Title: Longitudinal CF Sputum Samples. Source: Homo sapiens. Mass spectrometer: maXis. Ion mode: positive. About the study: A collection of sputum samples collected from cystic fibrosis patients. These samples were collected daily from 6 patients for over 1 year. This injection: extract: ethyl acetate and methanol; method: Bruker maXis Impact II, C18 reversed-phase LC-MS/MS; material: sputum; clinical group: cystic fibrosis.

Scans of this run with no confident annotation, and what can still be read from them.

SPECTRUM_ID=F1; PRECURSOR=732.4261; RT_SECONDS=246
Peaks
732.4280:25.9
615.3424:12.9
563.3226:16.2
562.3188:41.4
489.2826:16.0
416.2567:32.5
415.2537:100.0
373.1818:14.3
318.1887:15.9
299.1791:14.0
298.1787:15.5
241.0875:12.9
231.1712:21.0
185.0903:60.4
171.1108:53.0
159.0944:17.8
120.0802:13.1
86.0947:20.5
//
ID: C36H58N7O9+; most likely C36H57N7O9 as [M+H]+. No structure assigned. A better scan would help confirm this. (p = 0.86).
Peak formulas, by exact mass: m/z 120.0802 C8H10N+ | m/z 171.1108 C8H15N2O2+ | m/z 185.0903 C8H13N2O3+ | m/z 231.1712 C14H21N3+• | m/z 298.1787 C19H24NO2+ | m/z 489.2826 C28H41O7+ | m/z 615.3424 C31H47N6O7+ | m/z 732.4280 precursor

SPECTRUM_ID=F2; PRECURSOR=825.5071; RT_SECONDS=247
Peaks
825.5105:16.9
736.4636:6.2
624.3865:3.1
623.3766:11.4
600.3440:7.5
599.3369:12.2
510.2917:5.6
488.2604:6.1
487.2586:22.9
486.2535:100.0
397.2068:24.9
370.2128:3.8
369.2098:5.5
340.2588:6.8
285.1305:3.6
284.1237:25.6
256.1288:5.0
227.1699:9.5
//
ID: Ion formula probably C39H69N8O11+. (p = 0.76).
Peak formulas, by exact mass: m/z 227.1699 C8H19N8+ | m/z 486.2535 C21H36N5O8+ | m/z 600.3440 C29H50N3O10+ | m/z 825.5105 precursor

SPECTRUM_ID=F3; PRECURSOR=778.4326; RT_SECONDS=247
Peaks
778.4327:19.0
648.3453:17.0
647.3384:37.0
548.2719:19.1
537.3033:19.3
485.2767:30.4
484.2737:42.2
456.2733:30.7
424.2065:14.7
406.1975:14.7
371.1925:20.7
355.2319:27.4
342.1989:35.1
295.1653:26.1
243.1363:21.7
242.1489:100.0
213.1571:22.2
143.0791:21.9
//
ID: C37H60N7O11+; most likely C37H59N7O11 as [M+H]+. No structure assigned. (p = 0.89).
Peak formulas, by exact mass: m/z 242.1489 C11H20N3O3+ | m/z 243.1363 C16H19O2+ | m/z 295.1653 C16H19N6+ | m/z 342.1989 C16H28N3O5+ | m/z 485.2767 C19H41N4O10+ | m/z 548.2719 C28H40N2O9+• | m/z 778.4327 precursor

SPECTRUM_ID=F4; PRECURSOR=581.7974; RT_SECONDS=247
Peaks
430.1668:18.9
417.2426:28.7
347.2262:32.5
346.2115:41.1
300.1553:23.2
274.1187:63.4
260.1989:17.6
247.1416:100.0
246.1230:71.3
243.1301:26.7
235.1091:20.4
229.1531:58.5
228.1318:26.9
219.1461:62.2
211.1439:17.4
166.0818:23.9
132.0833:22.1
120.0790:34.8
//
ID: No formula scored well. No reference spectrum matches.

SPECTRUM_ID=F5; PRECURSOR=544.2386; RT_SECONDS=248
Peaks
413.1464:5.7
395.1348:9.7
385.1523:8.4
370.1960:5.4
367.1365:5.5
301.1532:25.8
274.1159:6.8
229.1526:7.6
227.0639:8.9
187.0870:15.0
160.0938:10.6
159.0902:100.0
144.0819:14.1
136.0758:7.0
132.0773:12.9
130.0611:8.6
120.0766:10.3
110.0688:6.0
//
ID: C26H34N5O8+; most likely C26H33N5O8 as [M+H]+. No structure assigned. (p = 0.72).
Peak formulas, by exact mass: m/z 120.0766 C3H10N3O2+ | m/z 130.0611 C4H8N3O2+ | m/z 159.0902 C10H11N2+ | m/z 227.0639 C9H11N2O5+ | m/z 229.1526 C11H21N2O3+ | m/z 274.1159 C14H16N3O3+ | m/z 301.1532 C17H21N2O3+ | m/z 385.1523 C24H21N2O3+ | m/z 413.1464 C25H21N2O4+

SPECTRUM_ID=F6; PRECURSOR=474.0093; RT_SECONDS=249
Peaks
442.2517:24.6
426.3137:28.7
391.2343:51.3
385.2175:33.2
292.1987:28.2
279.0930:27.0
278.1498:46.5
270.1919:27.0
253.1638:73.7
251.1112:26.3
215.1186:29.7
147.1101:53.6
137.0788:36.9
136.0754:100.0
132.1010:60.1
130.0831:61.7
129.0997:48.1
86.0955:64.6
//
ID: Low-mass fragments fit 136.0754 C8H10NO+, 86.0955 C5H12N+. Often a marker: 136.0754 (tyrosine immonium), 86.0955 (leucine or isoleucine immonium); isomers are possible. No formula scored well. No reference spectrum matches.

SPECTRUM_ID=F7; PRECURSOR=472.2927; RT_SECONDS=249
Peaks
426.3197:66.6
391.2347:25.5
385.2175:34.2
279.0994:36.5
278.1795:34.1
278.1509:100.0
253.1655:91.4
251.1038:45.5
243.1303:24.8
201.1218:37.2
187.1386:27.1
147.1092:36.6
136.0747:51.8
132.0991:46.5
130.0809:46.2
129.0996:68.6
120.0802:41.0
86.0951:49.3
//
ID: Low-mass fragments fit 120.0802 C8H10N+, 86.0951 C5H12N+. Often a marker: 120.0802 (phenylalanine immonium), 86.0951 (leucine or isoleucine immonium); isomers are possible. No formula scored well. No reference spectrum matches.

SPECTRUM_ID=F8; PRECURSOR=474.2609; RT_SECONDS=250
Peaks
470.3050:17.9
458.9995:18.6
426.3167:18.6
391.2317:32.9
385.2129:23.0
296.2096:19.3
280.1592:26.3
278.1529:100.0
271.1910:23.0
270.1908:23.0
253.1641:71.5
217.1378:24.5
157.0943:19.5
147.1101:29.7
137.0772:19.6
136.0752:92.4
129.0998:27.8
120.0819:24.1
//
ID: Low-mass fragments fit 136.0752 C8H10NO+. Often a marker: 136.0752 (tyrosine immonium); isomers are possible. No formula scored well. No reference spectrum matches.

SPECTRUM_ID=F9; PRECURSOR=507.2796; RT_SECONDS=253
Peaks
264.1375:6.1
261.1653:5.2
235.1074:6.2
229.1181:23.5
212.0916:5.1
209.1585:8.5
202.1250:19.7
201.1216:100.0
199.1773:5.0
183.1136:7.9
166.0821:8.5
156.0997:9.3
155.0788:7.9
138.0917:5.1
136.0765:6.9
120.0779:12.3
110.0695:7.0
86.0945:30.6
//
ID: Tentatively CC(C)CC(NC(=O)C(NC(=O)C(N)CCC(=O)O)C(C)C)C(=O)NC(Cc1ccccc1)C(=O)O or a related isomer (C25H38N4O7, [M+H]+). Class: Polypeptides. (p = 0.52).
Peak formulas, by exact mass: m/z 110.0695 C5H8N3+ | m/z 201.1216 C9H17N2O3+ | m/z 209.1585 C7H21N4O3+ | m/z 235.1074 C12H15N2O3+ | m/z 264.1375 C18H18NO+

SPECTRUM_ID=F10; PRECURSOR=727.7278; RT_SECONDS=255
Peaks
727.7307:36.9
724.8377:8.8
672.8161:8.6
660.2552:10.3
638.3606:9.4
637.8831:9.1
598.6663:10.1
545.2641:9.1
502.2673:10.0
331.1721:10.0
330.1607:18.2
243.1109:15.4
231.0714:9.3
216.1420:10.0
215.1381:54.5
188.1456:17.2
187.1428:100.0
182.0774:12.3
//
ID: Formula candidates: C45H95N2O4+, score 0.09. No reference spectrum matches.

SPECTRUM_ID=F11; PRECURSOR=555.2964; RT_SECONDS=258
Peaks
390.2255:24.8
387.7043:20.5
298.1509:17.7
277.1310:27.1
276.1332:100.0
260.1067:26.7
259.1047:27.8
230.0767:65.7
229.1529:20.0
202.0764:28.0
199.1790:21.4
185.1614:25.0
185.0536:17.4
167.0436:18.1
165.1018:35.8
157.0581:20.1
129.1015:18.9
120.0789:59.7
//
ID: Ion formula probably C29H40N5O6+. What was isolated is the M+1 isotope of that ion. (p = 0.60)

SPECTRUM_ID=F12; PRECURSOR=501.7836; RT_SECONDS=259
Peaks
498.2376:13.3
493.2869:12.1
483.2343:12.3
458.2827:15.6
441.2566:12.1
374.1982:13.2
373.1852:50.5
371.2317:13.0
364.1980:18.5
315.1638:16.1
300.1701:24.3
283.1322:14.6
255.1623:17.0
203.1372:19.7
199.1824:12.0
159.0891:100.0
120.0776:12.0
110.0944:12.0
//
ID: No formula scored well. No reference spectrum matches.

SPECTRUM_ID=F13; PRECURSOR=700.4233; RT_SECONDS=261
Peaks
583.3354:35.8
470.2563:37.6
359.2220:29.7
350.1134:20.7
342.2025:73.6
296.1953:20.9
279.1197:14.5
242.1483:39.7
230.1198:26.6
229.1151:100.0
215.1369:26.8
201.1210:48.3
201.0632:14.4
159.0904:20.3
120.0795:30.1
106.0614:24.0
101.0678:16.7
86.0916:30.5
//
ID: Ion formula C32H58N7O10+; adduct and structure open. Class: Carboxylic acids and derivatives. A better scan would help confirm this. (p = 0.94).
Peak formulas, by exact mass: m/z 120.0795 C8H10N+ | m/z 159.0904 C10H11N2+ | m/z 201.0632 C9H7N5O+• | m/z 215.1369 C10H19N2O3+ | m/z 229.1151 C8H15N5O3+• | m/z 242.1483 C11H20N3O3+ | m/z 296.1953 C15H26N3O3+ | m/z 583.3354 C31H45N5O6+•

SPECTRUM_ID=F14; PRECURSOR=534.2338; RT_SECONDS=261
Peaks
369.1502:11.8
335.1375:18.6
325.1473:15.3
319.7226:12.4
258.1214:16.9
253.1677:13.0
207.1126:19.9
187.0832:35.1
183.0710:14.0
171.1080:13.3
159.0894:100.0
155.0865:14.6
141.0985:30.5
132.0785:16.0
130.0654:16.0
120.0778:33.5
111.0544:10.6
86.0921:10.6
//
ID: Ion formula probably C28H32N5O6+.

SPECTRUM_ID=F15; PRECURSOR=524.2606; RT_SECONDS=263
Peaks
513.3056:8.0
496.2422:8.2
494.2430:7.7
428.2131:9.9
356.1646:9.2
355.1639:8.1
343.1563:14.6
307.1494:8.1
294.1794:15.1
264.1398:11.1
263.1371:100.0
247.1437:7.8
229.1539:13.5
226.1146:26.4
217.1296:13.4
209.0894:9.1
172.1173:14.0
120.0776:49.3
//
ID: Ion formula probably C30H38NO7+. A better scan would help confirm this.

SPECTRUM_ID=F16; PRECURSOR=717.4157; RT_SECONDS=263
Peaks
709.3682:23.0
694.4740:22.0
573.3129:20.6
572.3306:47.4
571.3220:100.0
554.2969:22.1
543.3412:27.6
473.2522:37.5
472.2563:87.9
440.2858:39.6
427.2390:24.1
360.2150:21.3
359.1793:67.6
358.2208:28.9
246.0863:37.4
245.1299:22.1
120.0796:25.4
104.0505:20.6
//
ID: Low-mass fragments fit 120.0796 C8H10N+. Often a marker: 120.0796 (phenylalanine immonium); isomers are possible. No formula scored well. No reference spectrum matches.

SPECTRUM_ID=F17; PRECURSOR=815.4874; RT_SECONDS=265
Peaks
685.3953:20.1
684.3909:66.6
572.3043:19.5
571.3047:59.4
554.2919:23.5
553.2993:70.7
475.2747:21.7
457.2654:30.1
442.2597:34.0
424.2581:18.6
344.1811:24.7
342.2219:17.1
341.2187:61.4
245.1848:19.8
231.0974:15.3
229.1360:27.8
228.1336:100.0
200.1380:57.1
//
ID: Ion formula probably C37H67N8O12+. (p = 0.56).
Peak formulas, by exact mass: m/z 200.1380 C9H18N3O2+ | m/z 228.1336 C10H18N3O3+ | m/z 231.0974 C10H11N6O+ | m/z 245.1848 C12H25N2O3+ | m/z 457.2654 C26H37N2O5+ | m/z 553.2993 C29H45O10+ | m/z 572.3043 C28H46NO11+

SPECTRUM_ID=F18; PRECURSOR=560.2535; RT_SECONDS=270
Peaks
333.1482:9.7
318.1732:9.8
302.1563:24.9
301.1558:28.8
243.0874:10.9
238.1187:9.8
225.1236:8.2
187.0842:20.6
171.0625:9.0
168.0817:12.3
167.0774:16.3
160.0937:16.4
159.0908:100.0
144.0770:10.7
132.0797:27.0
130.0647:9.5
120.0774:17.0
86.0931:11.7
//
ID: Ion formula probably C27H38N5O6S+. A better scan would help confirm this. (p = 0.67).
Peak formulas, by exact mass: m/z 130.0647 C9H8N+ | m/z 132.0797 C9H10N+ | m/z 159.0908 C10H11N2+ | m/z 187.0842 C9H9N5+• | m/z 243.0874 C8H19O6S+

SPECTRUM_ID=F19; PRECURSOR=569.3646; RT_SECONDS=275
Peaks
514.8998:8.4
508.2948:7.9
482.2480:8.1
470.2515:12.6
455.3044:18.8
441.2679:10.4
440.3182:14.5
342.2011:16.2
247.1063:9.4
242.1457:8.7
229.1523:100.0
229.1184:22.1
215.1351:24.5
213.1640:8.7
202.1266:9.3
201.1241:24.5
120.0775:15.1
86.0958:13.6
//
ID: Ion formula probably C27H49N6O7+. A better scan would help confirm this. (p = 0.80).
Peak formulas, by exact mass: m/z 86.0958 C5H12N+ | m/z 201.1241 C12H15N3+• | m/z 229.1184 C11H13N6+ | m/z 229.1523 C11H21N2O3+ | m/z 247.1063 C13H15N2O3+ | m/z 342.2011 C16H28N3O5+ | m/z 440.3182 C22H42N5O4+ | m/z 441.2679 C21H37N4O6+

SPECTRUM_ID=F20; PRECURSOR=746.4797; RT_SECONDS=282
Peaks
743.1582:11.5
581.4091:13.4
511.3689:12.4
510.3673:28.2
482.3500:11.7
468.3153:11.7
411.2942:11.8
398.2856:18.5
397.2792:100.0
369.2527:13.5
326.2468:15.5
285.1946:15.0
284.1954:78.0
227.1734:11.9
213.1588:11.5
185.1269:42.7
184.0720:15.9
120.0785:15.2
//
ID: Ion formula probably C38H64N7O8+. (p = 0.55).
Peak formulas, by exact mass: m/z 185.1269 C9H17N2O2+ | m/z 213.1588 C11H21N2O2+ | m/z 227.1734 C12H23N2O2+ | m/z 284.1954 C14H26N3O3+ | m/z 285.1946 C18H25N2O+ | m/z 326.2468 C22H32NO+ | m/z 369.2527 C23H33N2O2+ | m/z 397.2792 C20H37N4O4+ | m/z 468.3153 C23H42N5O5+ | m/z 482.3500 C21H48N5O7+ | m/z 581.4091 C32H57N2O7+
Candidates for C38H63N7O8 [M+H]+, with the chance of each: CCC(C)C(NC(=O)C(CC(C)C)NC(=O)C(NC(=O)C(CC(C)C)NC(=O)C(C)N)C(C)C)C(=O)NC(C)C(=O)NC(Cc1ccccc1)C(=O)O, p=0.16 | not listed, p=0.84

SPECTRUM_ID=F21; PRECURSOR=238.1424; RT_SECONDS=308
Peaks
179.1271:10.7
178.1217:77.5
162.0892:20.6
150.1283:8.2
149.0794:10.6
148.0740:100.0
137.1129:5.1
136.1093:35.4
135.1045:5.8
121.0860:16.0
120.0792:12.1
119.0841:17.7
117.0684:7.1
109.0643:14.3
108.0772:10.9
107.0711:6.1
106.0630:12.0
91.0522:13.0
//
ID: C13H20NO3+; most likely C13H19NO3 as [M+H]+. No structure assigned. A better scan would help confirm this. (p = 0.73).
Peak formulas, by exact mass: m/z 109.0643 C7H9O+ | m/z 117.0684 C9H9+ | m/z 119.0841 C9H11+ | m/z 120.0792 C8H10N+ | m/z 121.0860 C5H13O3+ | m/z 148.0740 C9H10NO+ (loss of C4H10O2) | m/z 162.0892 C10H12NO+ (loss of C3H8O2) | m/z 178.1217 C11H16NO+ (loss of C2H4O2)

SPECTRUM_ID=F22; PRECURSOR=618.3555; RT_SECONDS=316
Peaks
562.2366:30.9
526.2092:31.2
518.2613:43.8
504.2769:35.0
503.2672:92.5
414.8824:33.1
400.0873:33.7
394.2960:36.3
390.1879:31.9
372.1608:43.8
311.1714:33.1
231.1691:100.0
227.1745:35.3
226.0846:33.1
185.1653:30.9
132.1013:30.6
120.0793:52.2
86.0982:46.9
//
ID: Low-mass fragments fit 132.1013 C6H14NO2+, 120.0793 C8H10N+. Often a marker: 120.0793 (phenylalanine immonium); isomers are possible. No formula scored well. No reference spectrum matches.

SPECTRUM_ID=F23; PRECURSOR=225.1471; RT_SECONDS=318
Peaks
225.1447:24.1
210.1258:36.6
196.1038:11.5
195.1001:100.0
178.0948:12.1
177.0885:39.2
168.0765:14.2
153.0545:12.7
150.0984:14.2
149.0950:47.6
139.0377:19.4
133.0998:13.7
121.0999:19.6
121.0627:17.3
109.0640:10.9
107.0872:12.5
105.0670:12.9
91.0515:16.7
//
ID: Ion formula probably C13H21O3+. (p = 0.68).
Peak formulas, by exact mass: m/z 109.0640 C7H9O+ | m/z 121.0999 C9H13+ | m/z 133.0998 C10H13+ (loss of C3H8O3) | m/z 139.0377 C7H7O3+ (loss of C6H14) | m/z 149.0950 C10H13O+ (loss of C3H8O2) | m/z 153.0545 C8H9O3+ (loss of C5H12) | m/z 168.0765 C9H12O3+• | m/z 195.1001 C11H15O3+ (loss of C2H6) | m/z 225.1447 precursor

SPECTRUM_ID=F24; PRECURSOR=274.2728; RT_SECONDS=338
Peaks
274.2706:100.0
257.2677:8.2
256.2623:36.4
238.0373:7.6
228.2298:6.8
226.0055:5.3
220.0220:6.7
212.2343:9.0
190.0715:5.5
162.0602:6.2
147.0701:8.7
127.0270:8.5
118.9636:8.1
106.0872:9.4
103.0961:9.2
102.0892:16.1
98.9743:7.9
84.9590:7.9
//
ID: Ion formula C16H36NO2+; adduct and structure open.

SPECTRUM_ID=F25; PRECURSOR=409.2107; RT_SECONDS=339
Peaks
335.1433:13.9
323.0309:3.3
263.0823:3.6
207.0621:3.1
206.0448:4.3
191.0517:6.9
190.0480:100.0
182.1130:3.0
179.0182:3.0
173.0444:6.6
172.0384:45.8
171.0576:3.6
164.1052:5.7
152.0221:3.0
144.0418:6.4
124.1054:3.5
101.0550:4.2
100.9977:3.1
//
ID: Ion formula probably C24H29N2O4+. A better scan would help confirm this. (p = 0.69).
Peak formulas, by exact mass: m/z 164.1052 C10H14NO+ | m/z 172.0384 C10H6NO2+ | m/z 190.0480 C10H8NO3+
